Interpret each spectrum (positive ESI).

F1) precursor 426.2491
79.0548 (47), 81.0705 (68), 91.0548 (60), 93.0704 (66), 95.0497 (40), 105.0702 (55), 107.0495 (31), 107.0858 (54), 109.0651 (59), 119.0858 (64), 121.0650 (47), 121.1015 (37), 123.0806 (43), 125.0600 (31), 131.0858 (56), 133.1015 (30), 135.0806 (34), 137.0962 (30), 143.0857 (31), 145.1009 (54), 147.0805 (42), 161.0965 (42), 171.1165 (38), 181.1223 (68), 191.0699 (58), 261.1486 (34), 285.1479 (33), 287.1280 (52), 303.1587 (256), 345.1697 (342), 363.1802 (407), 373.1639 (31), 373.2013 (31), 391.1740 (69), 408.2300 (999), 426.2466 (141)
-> Fragments with one fitting formula: 119.0858 C9H11+, 109.0651 C7H9O+, 107.0858 C8H11+, 105.0702 C8H9+, 93.0704 C7H9+, 91.0548 C7H7+, 81.0705 C6H9+. Formula: undetermined. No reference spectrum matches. RT = 399 s

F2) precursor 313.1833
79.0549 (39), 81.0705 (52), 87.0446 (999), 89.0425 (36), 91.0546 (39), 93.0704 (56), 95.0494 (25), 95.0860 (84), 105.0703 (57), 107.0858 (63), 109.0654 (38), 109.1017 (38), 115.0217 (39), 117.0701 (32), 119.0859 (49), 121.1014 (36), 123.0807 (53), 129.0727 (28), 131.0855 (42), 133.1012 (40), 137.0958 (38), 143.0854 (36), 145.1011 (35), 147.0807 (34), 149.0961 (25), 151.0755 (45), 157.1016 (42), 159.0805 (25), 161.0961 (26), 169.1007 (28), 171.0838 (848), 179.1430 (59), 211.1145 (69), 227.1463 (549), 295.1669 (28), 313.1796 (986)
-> Ranked ion formulas (unconfirmed): C17H29O3S+ (score 0.83, explains 100%). If C17H29O3S+: assigned ions: 227.1463 C13H23OS+, 211.1145 C12H19OS+, 179.1430 C12H19O+, 171.0838 C9H15OS+, 157.1016 C12H13+, 151.0755 C9H11O2+, 123.0807 C8H11O+, 119.0859 C9H11+, 107.0858 C8H11+, 105.0703 C8H9+, 95.0860 C7H11+, 93.0704 C7H9+, 87.0446 C4H7O2+, 81.0705 C6H9+. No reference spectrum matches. RT = 434 s

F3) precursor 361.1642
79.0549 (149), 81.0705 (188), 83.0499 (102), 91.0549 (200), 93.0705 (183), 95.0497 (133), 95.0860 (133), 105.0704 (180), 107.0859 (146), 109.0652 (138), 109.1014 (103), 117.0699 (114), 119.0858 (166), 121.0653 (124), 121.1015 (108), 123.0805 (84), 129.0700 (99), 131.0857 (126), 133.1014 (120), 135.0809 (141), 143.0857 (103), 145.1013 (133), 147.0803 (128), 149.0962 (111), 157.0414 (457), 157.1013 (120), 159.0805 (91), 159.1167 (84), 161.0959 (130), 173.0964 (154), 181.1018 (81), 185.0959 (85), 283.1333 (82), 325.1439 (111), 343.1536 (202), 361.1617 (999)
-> Losses from the precursor: H2O to 343.1536, 2 H2O to 325.1439, C6H12O6 to 181.1018. Fragments with one fitting formula: 159.1167 C12H15+, 157.1013 C12H13+, 149.0962 C10H13O+, 143.0857 C11H11+, 135.0809 C9H11O+, 129.0700 C10H9+, 123.0805 C8H11O+, 121.0653 C8H9O+, 119.0858 C9H11+, 117.0699 C9H9+, 109.1014 C8H13+, 109.0652 C7H9O+, 107.0859 C8H11+, 105.0704 C8H9+, 95.0860 C7H11+, 95.0497 C6H7O+, 93.0705 C7H9+, 91.0549 C7H7+, 81.0705 C6H9+. Possible markers: 91.0549 (benzyl or tropylium). Formula: undetermined. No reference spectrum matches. RT = 416 s

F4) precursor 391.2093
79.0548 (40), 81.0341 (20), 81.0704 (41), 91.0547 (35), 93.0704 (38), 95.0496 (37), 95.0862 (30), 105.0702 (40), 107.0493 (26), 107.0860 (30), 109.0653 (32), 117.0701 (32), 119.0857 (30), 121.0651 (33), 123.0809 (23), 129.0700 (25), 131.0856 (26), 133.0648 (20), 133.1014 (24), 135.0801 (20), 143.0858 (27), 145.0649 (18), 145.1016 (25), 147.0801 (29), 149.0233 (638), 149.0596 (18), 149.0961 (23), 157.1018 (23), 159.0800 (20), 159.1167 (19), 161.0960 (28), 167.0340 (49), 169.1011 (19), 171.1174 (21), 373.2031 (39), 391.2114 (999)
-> Tentative composition C22H31O6+. This scan alone may not settle the call. RT = 394 s.
Fragment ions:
79.0548: C6H7+
81.0704: C6H9+
91.0547: C7H7+
93.0704: C7H9+
95.0496: C6H7O+
95.0862: C7H11+
105.0702: C8H9+
107.0493: C7H7O+
107.0860: C8H11+
109.0653: C7H9O+
117.0701: C9H9+
119.0857: C9H11+
121.0651: C8H9O+
143.0858: C11H11+
147.0801: C10H11O+
149.0233: C8H5O3+
161.0960: C11H13O+
167.0340: C8H7O4+
391.2114: precursor

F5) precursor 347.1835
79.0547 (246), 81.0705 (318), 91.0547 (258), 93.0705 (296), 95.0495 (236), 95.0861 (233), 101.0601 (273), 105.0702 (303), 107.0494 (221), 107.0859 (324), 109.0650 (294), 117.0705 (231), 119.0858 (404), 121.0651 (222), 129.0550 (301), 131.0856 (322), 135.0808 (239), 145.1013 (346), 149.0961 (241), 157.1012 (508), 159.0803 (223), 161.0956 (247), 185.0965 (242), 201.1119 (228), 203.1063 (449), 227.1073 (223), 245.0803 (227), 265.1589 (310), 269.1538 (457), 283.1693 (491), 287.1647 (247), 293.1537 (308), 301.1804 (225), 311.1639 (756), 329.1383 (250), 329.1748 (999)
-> Losses from the precursor: 2 H2O to 311.1639. Fragments with one fitting formula: 157.1012 C12H13+, 149.0961 C10H13O+, 135.0808 C9H11O+, 129.0550 C6H9O3+, 121.0651 C8H9O+, 119.0858 C9H11+, 117.0705 C9H9+, 109.0650 C7H9O+, 107.0859 C8H11+, 107.0494 C7H7O+, 105.0702 C8H9+, 101.0601 C5H9O2+, 95.0861 C7H11+, 95.0495 C6H7O+, 93.0705 C7H9+, 91.0547 C7H7+, 81.0705 C6H9+, 79.0547 C6H7+. Possible markers: 91.0547 (benzyl or tropylium). Formula: undetermined. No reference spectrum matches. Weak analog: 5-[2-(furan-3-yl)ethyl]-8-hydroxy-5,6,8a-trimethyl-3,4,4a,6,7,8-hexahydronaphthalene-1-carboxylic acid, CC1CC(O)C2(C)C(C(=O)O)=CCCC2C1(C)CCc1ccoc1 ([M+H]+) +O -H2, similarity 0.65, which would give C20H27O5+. RT = 389 s

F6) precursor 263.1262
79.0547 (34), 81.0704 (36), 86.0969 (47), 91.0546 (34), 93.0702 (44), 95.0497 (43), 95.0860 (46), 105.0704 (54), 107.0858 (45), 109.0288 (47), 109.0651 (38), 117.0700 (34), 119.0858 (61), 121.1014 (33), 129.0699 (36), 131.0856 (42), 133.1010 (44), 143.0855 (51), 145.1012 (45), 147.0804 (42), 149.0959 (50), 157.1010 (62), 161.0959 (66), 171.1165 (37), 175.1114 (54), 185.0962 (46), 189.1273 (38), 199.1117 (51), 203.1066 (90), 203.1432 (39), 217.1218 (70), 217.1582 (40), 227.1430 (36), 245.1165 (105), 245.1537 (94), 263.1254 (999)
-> Losses from the precursor: H2O to 245.1165, CH2O2 to 217.1218, C2H4O2 to 203.1066, C2H2O3 to 189.1273. Fragments with one fitting formula: 171.1165 C13H15+, 157.1010 C12H13+, 149.0959 C10H13O+, 143.0855 C11H11+, 129.0699 C10H9+, 119.0858 C9H11+, 117.0700 C9H9+, 109.0651 C7H9O+, 109.0288 C6H5O2+, 107.0858 C8H11+, 105.0704 C8H9+, 95.0860 C7H11+, 95.0497 C6H7O+, 93.0702 C7H9+, 91.0546 C7H7+, 86.0969 C5H12N+, 81.0704 C6H9+, 79.0547 C6H7+. Possible markers: 91.0546 (benzyl or tropylium), 86.0969 (leucine or isoleucine immonium). Formula: undetermined. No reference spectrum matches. RT = 400 s

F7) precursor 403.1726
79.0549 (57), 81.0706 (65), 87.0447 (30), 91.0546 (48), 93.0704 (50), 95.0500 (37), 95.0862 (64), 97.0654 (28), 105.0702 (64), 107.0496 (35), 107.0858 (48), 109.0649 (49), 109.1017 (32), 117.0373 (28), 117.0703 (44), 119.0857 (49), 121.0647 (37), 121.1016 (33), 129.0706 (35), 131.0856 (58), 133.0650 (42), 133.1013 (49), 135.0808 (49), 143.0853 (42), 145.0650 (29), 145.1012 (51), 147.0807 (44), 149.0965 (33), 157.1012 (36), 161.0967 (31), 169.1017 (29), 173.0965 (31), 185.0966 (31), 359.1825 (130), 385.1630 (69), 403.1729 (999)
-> Losses from the precursor: H2O to 385.1630, CO2 to 359.1825. Fragments with one fitting formula: 169.1017 C13H13+, 157.1012 C12H13+, 149.0965 C10H13O+, 143.0853 C11H11+, 135.0808 C9H11O+, 129.0706 C10H9+, 121.0647 C8H9O+, 119.0857 C9H11+, 117.0703 C9H9+, 109.1017 C8H13+, 109.0649 C7H9O+, 107.0858 C8H11+, 107.0496 C7H7O+, 105.0702 C8H9+, 97.0654 C6H9O+, 95.0862 C7H11+, 93.0704 C7H9+, 91.0546 C7H7+, 87.0447 C4H7O2+. Possible markers: 91.0546 (benzyl or tropylium). Formula: undetermined. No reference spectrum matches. RT = 417 s

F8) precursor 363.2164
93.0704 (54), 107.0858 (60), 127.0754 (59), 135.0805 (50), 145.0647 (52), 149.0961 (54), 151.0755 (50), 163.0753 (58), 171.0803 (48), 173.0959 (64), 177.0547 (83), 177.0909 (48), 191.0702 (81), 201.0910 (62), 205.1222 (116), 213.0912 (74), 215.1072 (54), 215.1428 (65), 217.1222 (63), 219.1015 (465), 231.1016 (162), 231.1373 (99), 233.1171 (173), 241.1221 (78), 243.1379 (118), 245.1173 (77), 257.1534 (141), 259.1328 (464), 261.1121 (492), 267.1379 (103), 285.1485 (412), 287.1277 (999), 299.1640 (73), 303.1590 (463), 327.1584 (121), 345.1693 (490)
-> Tentative composition C21H31O5+. RT = 417 s.
Fragment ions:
93.0704: C7H9+
107.0858: C8H11+
127.0754: C7H11O2+
135.0805: C9H11O+
145.0647: C10H9O+
149.0961: C10H13O+
151.0755: C9H11O2+
163.0753: C10H11O2+
171.0803: C12H11O+ (C9H20O4 lost)
173.0959: C12H13O+ (C9H18O4 lost)
177.0547: C10H9O3+ (C11H22O2 lost)
177.0909: C11H13O2+ (C10H18O3 lost)
191.0702: C11H11O3+ (C10H20O2 lost)
201.0910: C13H13O2+ (C8H18O3 lost)
205.1222: C13H17O2+ (C8H14O3 lost)
215.1072: C14H15O2+ (C7H16O3 lost)
215.1428: C15H19O+ (C6H12O4 lost)
217.1222: C14H17O2+ (C7H14O3 lost)
219.1015: C13H15O3+ (C8H16O2 lost)
231.1016: C14H15O3+ (C7H16O2 lost)
231.1373: C15H19O2+ (C6H12O3 lost)
233.1171: C14H17O3+ (C7H14O2 lost)
243.1379: C16H19O2+ (C5H12O3 lost)
245.1173: C15H17O3+ (C6H14O2 lost)
257.1534: C17H21O2+ (C4H10O3 lost)
259.1328: C16H19O3+ (C5H12O2 lost)
261.1121: C15H17O4+ (C6H14O lost)
267.1379: C18H19O2+ (C3H12O3 lost)
285.1485: C18H21O3+ (C3H10O2 lost)
299.1640: C19H23O3+ (C2H8O2 lost)
303.1590: C18H23O4+ (C3H8O lost)

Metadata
Source given for the study: environmental samples
Acquired on: Q Exactive
Material: seawater dissolved organic matter
Method: IODA acquisition, positive mode
Study: IODA Seawater Metabolomics from California Redtide 2020
Repository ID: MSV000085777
